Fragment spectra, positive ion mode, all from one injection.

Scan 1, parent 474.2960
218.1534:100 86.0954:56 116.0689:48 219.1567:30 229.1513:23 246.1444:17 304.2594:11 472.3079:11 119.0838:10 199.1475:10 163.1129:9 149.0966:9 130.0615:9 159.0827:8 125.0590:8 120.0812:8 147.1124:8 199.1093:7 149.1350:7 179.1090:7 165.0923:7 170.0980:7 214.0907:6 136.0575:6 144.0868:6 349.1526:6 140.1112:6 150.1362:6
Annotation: Tentative composition C26H40N3O5+. This scan alone may not settle the call. RT 5.3 min.
Annotated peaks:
  304.2594 C15H34N3O3+
  246.1444 C10H20N3O4+
  218.1534 C14H20NO+
  199.1475 C15H19+
  149.0966 C10H13O+
  147.1124 C6H15N2O2+
  130.0615 C4H8N3O2+
  125.0590 C7H9O2+
  120.0812 C8H10N+
  86.0954 C5H12N+

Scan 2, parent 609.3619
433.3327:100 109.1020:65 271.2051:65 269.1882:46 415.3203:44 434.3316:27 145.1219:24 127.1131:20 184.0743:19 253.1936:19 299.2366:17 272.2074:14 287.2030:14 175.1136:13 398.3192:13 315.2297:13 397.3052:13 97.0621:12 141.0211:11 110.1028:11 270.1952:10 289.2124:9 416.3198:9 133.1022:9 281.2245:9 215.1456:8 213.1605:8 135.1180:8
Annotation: Ion C33H53O10+, likely [M+H]+ of C33H52O10; structure open. Class: Steroids and steroid derivatives. RT 5.5 min.
Annotated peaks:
  433.3327 C27H45O4+
  415.3203 C27H43O3+
  398.3192 C27H42O2+•
  315.2297 C21H31O2+
  299.2366 C21H31O+
  281.2245 C21H29+
  271.2051 C19H27O+
  269.1882 C19H25O+
  253.1936 C19H25+
  145.1219 C8H17O2+
  109.1020 C8H13+

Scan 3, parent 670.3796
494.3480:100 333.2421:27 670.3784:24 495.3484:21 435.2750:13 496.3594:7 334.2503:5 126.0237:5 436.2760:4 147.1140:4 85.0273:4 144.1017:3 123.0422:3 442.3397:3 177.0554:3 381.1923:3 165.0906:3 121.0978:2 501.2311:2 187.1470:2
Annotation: Ion C34H56NO12+, likely [M+H]+ of C34H55NO12; structure open. RT 5.4 min.
Annotated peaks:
  670.3784 C34H56NO12+ (precursor)
  494.3480 C28H48NO6+
  435.2750 C25H39O6+
  333.2421 C21H33O3+
Chance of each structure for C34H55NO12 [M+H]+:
  C[N+](C)(C)CC(CC(=O)[O-])OC(=O)CCCCCCCCCCCCCCc1cc(O)cc(OC2OC(C(=O)O)C(O)C(O)C2O)c1 (in silico) (0.22)
  none of these (0.78)

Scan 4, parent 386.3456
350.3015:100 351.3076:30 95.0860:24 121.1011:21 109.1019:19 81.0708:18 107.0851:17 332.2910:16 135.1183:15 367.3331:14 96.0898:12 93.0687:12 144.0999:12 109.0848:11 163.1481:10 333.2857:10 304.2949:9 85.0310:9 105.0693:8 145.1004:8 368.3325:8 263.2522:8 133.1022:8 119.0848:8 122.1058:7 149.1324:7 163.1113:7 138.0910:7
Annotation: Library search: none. Tentative formulas, best first: C23H48NOS+, score 0.10. Low-mass fragments fit 163.1481 C12H19+, 149.1324 C11H17+, 145.1004 C11H13+, 121.1011 C9H13+, 119.0848 C9H11+, 109.1019 C8H13+, 107.0851 C8H11+, 105.0693 C8H9+, 95.0860 C7H11+, 81.0708 C6H9+. RT 5.6 min.

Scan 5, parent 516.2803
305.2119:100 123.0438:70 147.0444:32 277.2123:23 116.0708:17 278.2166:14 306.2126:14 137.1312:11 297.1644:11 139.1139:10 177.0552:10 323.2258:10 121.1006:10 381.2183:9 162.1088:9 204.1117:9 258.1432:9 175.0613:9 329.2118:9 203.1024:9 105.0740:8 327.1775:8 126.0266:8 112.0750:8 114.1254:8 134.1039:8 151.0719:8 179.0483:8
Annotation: Ion C25H42NO10+, likely [M+NH4]+ of C25H38O10; structure open. This scan alone may not settle the call. RT 5.4 min.
Annotated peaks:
  323.2258 C22H29NO+•
  305.2119 C19H29O3+
  179.0483 C13H7O+
  177.0552 C10H9O3+
  147.0444 C9H7O2+
  137.1312 C10H17+
  123.0438 C7H7O2+
  121.1006 C9H13+

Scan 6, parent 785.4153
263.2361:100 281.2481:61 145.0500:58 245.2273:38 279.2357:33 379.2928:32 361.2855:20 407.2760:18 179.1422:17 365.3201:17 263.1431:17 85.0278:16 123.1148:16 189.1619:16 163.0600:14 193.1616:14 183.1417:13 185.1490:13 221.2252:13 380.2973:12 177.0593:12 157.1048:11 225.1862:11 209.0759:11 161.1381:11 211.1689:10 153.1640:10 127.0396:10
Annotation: Tentative composition C36H65O18+. RT 5.3 min.
Annotated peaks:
  407.2760 C24H39O5+
  365.3201 C27H41+
  281.2481 C18H33O2+
  263.2361 C18H31O+
  263.1431 C19H19O+
  245.2273 C18H29+
  225.1862 C14H25O2+
  221.2252 C16H29+
  211.1689 C13H23O2+
  179.1422 C12H19O+
  163.0600 C6H11O5+
  153.1640 C11H21+
  145.0500 C6H9O4+
  127.0396 C6H7O3+
  85.0278 C4H5O2+
Chance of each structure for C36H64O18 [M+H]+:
  17-[(O-glucosyl-(1->2)-glucosyl)oxy]-oleate-glucoside, CC(CCCCCCC=CCCCCCCCC(=O)OC1OC(CO)C(O)C(O)C1O)OC1OC(CO)C(O)C(O)C1OC1OC(CO)C(O)C(O)C1O (0.08)
  CCCC(O)CC(=O)OC1C(OC2C(COC(C)=O)OC(OCCC(O)CCCCCCCCCCCC(O)C(=O)O)C(O)C2O)OC(CO)C(O)C1O (0.07)
  CC(CCCCCCC=CCCCCCCCC(=O)OCC1OC(O)C(O)C(O)C1O)OC1OC(CO)C(O)C(O)C1OC1OC(CO)C(O)C(O)C1O (0.06)
  CCCC(O)CC(=O)OCC1OC(OC2C(COC(C)=O)OC(OCC(O)CCCCCCCCCCCCC(O)C(=O)O)C(O)C2O)C(O)C(O)C1O (0.04)
  none of these (0.75)

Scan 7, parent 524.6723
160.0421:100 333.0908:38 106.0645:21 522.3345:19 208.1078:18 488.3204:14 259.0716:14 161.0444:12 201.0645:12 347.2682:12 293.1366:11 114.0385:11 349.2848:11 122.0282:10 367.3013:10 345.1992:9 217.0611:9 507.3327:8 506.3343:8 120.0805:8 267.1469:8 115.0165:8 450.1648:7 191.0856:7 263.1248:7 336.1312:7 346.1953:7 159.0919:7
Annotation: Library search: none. Formula: undetermined. Low-mass fragments fit 120.0805 C8H10N+, 106.0645 C7H8N+. RT 5.4 min.

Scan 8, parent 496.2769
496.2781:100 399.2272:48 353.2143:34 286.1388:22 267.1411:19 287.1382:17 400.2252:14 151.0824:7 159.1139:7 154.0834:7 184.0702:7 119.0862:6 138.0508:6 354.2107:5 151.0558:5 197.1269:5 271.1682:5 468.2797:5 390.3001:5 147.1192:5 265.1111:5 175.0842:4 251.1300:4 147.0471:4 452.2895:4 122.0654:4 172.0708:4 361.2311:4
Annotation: Ion C26H39N3NaO5+, likely [M+Na]+ of C26H39N3O5; structure open. This ion alone may not settle the call. RT 5.3 min.
Annotated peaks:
  496.2781 C26H39N3NaO5+ (precursor)
  468.2797 C25H39N3NaO4+ (CO lost)
  452.2895 C25H39N3NaO3+ (CO2 lost)
  175.0842 C8H12N2NaO+
  172.0708 C6H10N3O3+
  154.0834 C6H13NNaO2+
  119.0862 C9H11+

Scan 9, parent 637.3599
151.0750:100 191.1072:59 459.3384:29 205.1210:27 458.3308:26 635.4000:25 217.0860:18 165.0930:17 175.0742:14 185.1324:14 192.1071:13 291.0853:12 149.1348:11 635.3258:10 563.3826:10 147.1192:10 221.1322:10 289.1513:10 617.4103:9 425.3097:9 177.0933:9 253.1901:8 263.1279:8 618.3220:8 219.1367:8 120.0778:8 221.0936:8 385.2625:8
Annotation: Tentative composition C34H53O11+. This ion alone may not settle the call. RT 5.6 min.
Annotated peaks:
  425.3097 C21H45O8+
  291.0853 C15H15O6+
  263.1279 C15H19O4+
  221.1322 C17H17+
  219.1367 C14H19O2+
  217.0860 C13H13O3+
  205.1210 C13H17O2+
  191.1072 C12H15O2+
  185.1324 C14H17+
  175.0742 C11H11O2+
  151.0750 C9H11O2+

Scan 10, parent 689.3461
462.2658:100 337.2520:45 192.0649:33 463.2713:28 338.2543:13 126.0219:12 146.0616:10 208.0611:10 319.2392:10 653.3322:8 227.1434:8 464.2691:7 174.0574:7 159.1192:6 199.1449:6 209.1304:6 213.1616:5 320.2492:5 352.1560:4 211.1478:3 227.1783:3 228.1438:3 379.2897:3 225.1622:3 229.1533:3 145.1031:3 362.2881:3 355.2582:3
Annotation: Tentative composition C36H53N2O9S+. RT 5.3 min.
Annotated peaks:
  227.1434 C16H19O+
  209.1304 C8H21N2O2S+
  208.0611 C10H10NO4+
  199.1449 C10H19N2O2+
  192.0649 C10H10NO3+
  174.0574 C7H12NO2S+
  159.1192 C9H19S+
  126.0219 C2H8NO3S+
Chance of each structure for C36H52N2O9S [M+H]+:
  CC(CCC(=O)NCCS(=O)(=O)O)C1CCC2C3C(O)CC4CC(OC(=O)CC5C(=O)Nc6ccccc65)CCC4(C)C3CC(O)C12C (in silico) (0.16)
  none of these (0.84)

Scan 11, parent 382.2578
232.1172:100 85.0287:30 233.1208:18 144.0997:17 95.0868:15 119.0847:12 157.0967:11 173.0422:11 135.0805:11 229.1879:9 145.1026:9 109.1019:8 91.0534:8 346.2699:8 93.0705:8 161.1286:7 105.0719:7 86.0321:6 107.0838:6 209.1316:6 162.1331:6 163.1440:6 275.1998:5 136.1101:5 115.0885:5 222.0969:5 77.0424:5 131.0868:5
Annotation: Composition C21H36NO5+; not identified further. This scan alone may not settle the call. RT 5.5 min.
Annotated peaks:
  275.1998 C18H27O2+
  232.1172 C10H18NO5+
  209.1316 C16H17+
  135.0805 C9H11O+
  119.0847 C9H11+
  109.1019 C8H13+
  93.0705 C7H9+
  91.0534 C7H7+
  85.0287 C4H5O2+

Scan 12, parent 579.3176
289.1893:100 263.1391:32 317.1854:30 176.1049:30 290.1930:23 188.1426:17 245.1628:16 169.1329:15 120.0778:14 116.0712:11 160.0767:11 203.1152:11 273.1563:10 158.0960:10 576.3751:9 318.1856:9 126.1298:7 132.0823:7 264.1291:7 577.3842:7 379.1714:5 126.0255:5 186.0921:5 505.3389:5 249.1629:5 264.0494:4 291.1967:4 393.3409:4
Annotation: Ion C32H43N4O6+, likely [M+H]+ of C32H42N4O6; structure open. RT 5.4 min.
Annotated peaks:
  318.1856 C22H24NO+
  317.1854 C18H25N2O3+
  289.1893 C17H25N2O2+
  273.1563 C11H21N4O4+
  264.0494 C12H10NO6+
  263.1391 C14H19N2O3+
  249.1629 C19H21+
  188.1426 C13H18N+
  186.0921 C12H12NO+
  169.1329 C9H17N2O+
  158.0960 C11H12N+
  116.0712 C5H10NO2+

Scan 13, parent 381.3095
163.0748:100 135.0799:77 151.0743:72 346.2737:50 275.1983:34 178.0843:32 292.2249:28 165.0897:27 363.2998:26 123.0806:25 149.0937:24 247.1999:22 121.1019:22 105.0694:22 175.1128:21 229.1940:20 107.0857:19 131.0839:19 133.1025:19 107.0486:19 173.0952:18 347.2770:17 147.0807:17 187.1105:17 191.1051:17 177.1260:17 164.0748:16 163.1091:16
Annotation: Tentative composition C22H41N2O3+. RT 5.6 min.
Annotated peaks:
  363.2998 C22H39N2O2+ (H2O lost)
  346.2737 C22H36NO2+ (H2O + NH3 lost)
  292.2249 C18H30NO2+ (C4H11NO lost)
  247.1999 C12H27N2O3+
  191.1051 C12H15O2+
  187.1105 C13H15O+
  177.1260 C12H17O+
  173.0952 C12H13O+
  165.0897 C10H13O2+
  163.0748 C10H11O2+
  151.0743 C9H11O2+
  147.0807 C10H11O+
  135.0799 C9H11O+
  123.0806 C8H11O+
  121.1019 C9H13+
  107.0857 C8H11+
  107.0486 C7H7O+
  105.0694 C8H9+

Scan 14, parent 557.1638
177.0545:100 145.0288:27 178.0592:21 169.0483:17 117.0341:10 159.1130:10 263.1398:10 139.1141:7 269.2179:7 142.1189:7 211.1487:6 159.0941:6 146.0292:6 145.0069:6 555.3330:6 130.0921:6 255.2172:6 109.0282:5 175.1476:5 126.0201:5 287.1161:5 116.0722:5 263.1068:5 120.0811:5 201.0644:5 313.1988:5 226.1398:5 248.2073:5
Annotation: Ion C28H29O12+, likely [M+H-H2O]+ of C28H30O13; structure open. This scan alone may not settle the call. RT 5.3 min.
Annotated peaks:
  263.1068 C18H15O2+
  211.1487 C16H19+
  177.0545 C10H9O3+
  175.1476 C13H19+
  169.0483 C8H9O4+
  145.0288 C9H5O2+
  117.0341 C8H5O+
  109.0282 C6H5O2+

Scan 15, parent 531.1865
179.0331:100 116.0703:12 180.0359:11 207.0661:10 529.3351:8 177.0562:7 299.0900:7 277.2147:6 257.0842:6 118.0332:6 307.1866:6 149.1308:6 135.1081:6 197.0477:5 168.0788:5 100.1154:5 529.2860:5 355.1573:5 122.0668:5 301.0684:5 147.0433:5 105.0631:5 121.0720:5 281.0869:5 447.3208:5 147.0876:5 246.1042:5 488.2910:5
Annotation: Tentative composition C27H31O11+. RT 5.4 min.
Annotated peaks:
  301.0684 C16H13O6+
  299.0900 C17H15O5+
  281.0869 C10H17O9+
  207.0661 C11H11O4+
  179.0331 C9H7O4+
  147.0433 C9H7O2+

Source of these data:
Species: Mus musculus
Mass spectrometer: maXis
Preparation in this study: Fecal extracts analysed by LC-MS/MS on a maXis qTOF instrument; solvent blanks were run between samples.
Run details: treatment: antibiotics (ampicillin, vancomycin, neomycin, metronidazole) and bile acid gavage; time: 24 hours; method: maXis qTOF, LC-MS/MS; material: feces
Dataset: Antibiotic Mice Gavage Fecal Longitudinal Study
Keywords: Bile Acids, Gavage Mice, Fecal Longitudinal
